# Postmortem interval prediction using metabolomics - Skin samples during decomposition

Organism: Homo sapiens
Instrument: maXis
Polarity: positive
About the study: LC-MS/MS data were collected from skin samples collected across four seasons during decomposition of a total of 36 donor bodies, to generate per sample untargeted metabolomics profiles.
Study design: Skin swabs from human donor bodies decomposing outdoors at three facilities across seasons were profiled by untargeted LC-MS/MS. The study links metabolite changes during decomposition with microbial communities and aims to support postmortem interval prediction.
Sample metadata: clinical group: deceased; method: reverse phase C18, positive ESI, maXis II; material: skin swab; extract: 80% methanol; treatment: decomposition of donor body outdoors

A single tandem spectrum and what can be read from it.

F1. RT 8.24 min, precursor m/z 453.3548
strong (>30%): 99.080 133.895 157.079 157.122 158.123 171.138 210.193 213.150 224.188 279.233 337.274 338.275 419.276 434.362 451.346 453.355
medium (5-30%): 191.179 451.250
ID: Ion formula probably C27H49O5+.
